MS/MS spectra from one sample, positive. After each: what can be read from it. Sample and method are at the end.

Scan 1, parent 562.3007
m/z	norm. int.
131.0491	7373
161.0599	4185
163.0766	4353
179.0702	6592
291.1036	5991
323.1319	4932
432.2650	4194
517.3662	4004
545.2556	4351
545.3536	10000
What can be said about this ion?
Assigned ions: 323.1319 C13H23O9+, 179.0702 C10H11O3+, 163.0766 C10H11O2+, 161.0599 C10H9O2+, 131.0491 C9H7O+. Composition C30H44NO9+; not identified further. Estimated probability 1.00. Observed at 6.7 min.

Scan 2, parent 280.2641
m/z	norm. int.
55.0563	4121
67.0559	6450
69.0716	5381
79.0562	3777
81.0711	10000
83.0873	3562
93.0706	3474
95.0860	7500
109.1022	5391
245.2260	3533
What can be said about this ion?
Precursor loses H2O + NH3 to 245.2260. Fragments: 245.2260 C18H29+, 109.1022 C8H13+, 95.0860 C7H11+, 93.0706 C7H9+. Composition C18H34NO+; not identified further. Observed at 6.7 min.

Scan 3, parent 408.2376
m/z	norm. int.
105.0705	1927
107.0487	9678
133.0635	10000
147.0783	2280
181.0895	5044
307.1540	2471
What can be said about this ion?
Peaks explained: 307.1540 C17H23O5+, 107.0487 C7H7O+, 105.0705 C8H9+. Composition C22H34NO6+; not identified further. Estimated probability 0.97. Observed at 6.7 min.

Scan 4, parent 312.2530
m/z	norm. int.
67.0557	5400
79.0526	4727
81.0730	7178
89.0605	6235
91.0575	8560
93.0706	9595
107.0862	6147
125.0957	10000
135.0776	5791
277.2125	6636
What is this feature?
Composition C18H34NO3+; not identified further. A better scan would help confirm this. Observed at 6.7 min.

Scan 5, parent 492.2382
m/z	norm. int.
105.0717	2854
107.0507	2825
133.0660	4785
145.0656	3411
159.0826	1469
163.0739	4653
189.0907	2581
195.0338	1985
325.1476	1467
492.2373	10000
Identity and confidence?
Unassigned. Observed at 6.7 min.

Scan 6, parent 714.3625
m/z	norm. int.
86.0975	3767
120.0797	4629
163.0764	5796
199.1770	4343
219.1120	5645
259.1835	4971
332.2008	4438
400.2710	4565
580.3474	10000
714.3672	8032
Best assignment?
Low-mass fragments fit 86.0975 C5H12N+. Often a marker: 86.0975 (leucine or isoleucine immonium); isomers are possible. Observed at 6.7 min.

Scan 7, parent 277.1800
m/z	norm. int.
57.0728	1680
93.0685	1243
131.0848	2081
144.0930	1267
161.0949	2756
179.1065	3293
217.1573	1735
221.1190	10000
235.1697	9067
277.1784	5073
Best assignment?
Precursor loses C2H2O to 235.1697. Composition C17H25O3+; not identified further. A better scan would help confirm this. Estimated probability 0.96. Observed at 6.8 min.

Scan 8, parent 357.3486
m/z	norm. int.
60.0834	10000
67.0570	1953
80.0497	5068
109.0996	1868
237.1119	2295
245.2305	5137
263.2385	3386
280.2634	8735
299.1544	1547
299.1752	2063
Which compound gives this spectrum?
Low-mass fragments fit 80.0497 C5H6N+. Observed at 6.8 min.

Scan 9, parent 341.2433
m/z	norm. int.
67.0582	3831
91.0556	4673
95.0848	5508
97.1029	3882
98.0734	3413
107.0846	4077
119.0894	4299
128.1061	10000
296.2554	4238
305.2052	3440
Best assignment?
No confident match or formula. Observed at 6.7 min.

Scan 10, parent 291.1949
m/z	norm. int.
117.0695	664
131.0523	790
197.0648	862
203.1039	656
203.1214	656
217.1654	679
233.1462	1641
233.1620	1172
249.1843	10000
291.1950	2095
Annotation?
Precursor loses C2H2O to 249.1843. Peaks explained: 249.1843 C16H25O2+, 117.0695 C9H9+. Best ion formula, uncertain: C18H27O3+. Estimated probability 0.80. Observed at 6.6 min.
Chance of each structure for C18H26O3 [M+H]+: CCCC1=C2CCC3C(OC(C)=O)CCC3C2CCC1=O 0.30; COc1cc(C)c(OC(C)=O)c2c1C(C)CCC2C(C)C 0.09; not listed 0.61

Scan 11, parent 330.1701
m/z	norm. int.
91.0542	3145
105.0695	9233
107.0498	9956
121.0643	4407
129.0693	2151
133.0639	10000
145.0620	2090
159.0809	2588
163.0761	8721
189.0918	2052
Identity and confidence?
Fragments: 133.0639 C9H9O+, 107.0498 C7H7O+, 105.0695 C8H9+. Tentatively c1cc(OCC2CO2)ccc1Cc1ccc(OCC2CO2)cc1 or a related isomer (C19H20O4, [M+NH4]+). Class: Benzene and substituted derivatives. Estimated probability 0.55. Observed at 6.7 min.
Chance of each structure for C19H20O4 [M+NH4]+: c1cc(OCC2CO2)ccc1Cc1ccc(OCC2CO2)cc1 0.30; c1ccc(OCC2CO2)c(Cc2ccccc2OCC2CO2)c1 0.12; c1ccc(OCC2CO2)c(Cc2ccc(OCC3CO3)cc2)c1 0.07; not listed 0.51

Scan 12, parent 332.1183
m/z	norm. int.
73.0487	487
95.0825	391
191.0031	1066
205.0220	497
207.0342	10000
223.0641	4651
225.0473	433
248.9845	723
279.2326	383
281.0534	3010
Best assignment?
Reads as siloxane background ion. Estimated probability 0.95. Observed at 6.6 min.

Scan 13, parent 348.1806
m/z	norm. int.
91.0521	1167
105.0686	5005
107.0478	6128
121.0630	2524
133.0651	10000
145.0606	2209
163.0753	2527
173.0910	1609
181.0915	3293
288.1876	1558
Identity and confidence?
Composition C19H26NO5+; not identified further. Another ion of the same compound would help confirm this. Observed at 6.7 min.

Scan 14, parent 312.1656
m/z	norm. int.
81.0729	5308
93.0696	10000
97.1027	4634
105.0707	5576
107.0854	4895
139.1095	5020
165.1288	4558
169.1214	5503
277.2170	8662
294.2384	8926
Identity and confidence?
Low-mass fragments fit 107.0854 C8H11+, 105.0707 C8H9+, 93.0696 C7H9+. Observed at 6.7 min.

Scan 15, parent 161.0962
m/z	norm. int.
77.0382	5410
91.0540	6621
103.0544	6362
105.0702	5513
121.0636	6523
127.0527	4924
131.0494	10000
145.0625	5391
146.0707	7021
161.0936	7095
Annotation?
Low-mass fragments fit 105.0702 C8H9+, 103.0544 C8H7+, 91.0540 C7H7+. Often a marker: 91.0540 (benzyl or tropylium); isomers are possible. Observed at 6.8 min.

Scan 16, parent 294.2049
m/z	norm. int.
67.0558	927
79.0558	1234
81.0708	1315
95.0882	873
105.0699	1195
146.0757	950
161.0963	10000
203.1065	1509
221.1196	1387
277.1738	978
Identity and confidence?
Fragment formulas: 161.0963 C11H13O+, 105.0699 C8H9+, 81.0708 C6H9+. Best ion formula, uncertain: C17H28NO3+. Estimated probability 0.77. Observed at 6.8 min.

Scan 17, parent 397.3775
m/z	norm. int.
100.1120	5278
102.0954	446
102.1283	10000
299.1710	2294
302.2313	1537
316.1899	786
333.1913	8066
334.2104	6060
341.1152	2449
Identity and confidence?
Low-mass fragments fit 102.1283 C6H16N+, 100.1120 C6H14N+. Observed at 6.8 min.

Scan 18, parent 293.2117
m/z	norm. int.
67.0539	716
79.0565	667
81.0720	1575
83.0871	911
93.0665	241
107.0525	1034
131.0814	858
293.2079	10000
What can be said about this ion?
Low-mass fragments fit 67.0539 C5H7+. Observed at 6.6 min.

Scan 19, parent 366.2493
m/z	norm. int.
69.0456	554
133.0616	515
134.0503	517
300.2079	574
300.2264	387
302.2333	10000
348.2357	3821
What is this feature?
Precursor loses CH2O2 + H2O to 302.2333. Low-mass fragments fit 69.0456 C3H5N2+. Observed at 6.8 min.

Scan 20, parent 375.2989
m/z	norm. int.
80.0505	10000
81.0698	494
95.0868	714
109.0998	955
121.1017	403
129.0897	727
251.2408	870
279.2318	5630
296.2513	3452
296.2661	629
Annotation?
Main product ions: 279.2318 C18H31O2+, 121.1017 C9H13+, 81.0698 C6H9+, 80.0505 C5H6N+. Likely formula C23H38N2O2 ([M+H]+, ion C23H39N2O2+). Estimated probability 0.78. Observed at 6.8 min.

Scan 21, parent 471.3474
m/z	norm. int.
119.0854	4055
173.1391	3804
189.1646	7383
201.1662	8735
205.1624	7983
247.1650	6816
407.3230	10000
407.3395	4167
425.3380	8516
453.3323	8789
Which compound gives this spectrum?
Peaks explained: 189.1646 C14H21+, 119.0854 C9H11+. Composition C30H47O4+; not identified further. Much of the strong signal is not assigned to this ion. Observed at 6.7 min.

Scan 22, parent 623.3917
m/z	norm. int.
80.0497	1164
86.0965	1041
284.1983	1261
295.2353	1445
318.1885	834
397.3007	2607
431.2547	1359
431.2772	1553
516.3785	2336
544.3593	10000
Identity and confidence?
Low-mass fragments fit 86.0965 C5H12N+, 80.0497 C5H6N+. Observed at 6.6 min.

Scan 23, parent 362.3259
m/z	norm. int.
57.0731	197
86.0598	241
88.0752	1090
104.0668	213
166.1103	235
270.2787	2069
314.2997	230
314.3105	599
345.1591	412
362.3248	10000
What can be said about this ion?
Composition C20H44NO4+; not identified further. A better scan would help confirm this. Estimated probability 0.95. Observed at 6.7 min.
Chance of each structure for C20H43NO4 [M+H]+: 3-[2,3-dihydroxypropyl(tetradecyl)amino]propane-1,2-diol, CCCCCCCCCCCCCCN(CC(O)CO)CC(O)CO 0.19; not listed 0.81

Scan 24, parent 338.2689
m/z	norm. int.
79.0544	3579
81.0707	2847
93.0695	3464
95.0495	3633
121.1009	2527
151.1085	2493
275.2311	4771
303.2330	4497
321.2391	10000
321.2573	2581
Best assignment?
Precursor loses H2O + NH3 to 303.2330. Peaks explained: 303.2330 C20H31O2+, 95.0495 C6H7O+, 93.0695 C7H9+, 79.0544 C6H7+. Composition C20H36NO3+; not identified further. Observed at 6.8 min.

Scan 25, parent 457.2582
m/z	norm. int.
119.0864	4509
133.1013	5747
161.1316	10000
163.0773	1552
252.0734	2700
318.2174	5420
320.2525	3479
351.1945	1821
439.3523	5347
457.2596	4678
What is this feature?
Fragments: 161.1316 C12H17+, 133.1013 C10H13+. Best ion formula, uncertain: C27H37O6+. Estimated probability 0.84. Observed at 6.9 min.

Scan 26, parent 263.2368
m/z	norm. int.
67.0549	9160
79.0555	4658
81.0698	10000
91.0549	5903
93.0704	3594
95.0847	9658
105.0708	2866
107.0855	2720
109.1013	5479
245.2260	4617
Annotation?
Precursor loses H2O to 245.2260. Assigned ions: 245.2260 C18H29+, 109.1013 C8H13+, 95.0847 C7H11+, 91.0549 C7H7+, 81.0698 C6H9+, 67.0549 C5H7+. Likely formula C18H30O ([M+H]+, ion C18H31O+). Class: Fatty Acyls. Estimated probability 0.80. Observed at 6.8 min.

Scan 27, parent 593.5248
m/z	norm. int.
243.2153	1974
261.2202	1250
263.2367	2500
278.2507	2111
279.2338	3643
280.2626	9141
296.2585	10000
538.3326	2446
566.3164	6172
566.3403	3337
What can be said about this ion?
Peaks explained: 296.2585 C18H34NO2+, 280.2626 C18H34NO+. Best ion formula, uncertain: C36H69N2O4+. Estimated probability 0.61. Observed at 6.6 min.

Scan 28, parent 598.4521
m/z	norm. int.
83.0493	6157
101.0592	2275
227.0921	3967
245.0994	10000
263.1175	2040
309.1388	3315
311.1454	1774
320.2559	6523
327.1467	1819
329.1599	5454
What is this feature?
Not annotated. Observed at 6.7 min.

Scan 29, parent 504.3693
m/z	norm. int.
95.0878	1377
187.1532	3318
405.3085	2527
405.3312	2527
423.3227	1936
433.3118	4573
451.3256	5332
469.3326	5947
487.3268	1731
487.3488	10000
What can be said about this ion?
Precursor loses H2O + NH3 to 469.3326. Assigned ions: 469.3326 C30H45O4+, 433.3118 C30H41O2+. Likely formula C30H46O5 ([M+NH4]+, ion C30H50NO5+). Observed at 6.6 min.

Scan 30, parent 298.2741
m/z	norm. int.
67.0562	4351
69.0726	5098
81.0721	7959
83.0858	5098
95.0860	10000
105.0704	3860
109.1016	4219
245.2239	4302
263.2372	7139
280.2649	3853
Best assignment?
Precursor loses H2O to 280.2649, H2O + NH3 to 263.2372. Assigned ions: 263.2372 C18H31O+, 95.0860 C7H11+, 83.0858 C6H11+. Likely formula C18H35NO2 ([M+H]+, ion C18H36NO2+). Class: Fatty Acyls. Estimated probability 0.78. Observed at 6.7 min.

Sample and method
Source given for the study: unidentified soil organisms
MS platform: TripleTOF 5600
Sample metadata: material: soil; method: positive mode, TripleTOF 5600
Title: Nitrogen deposition soil samples
Keywords: untargeted soil metabolomics
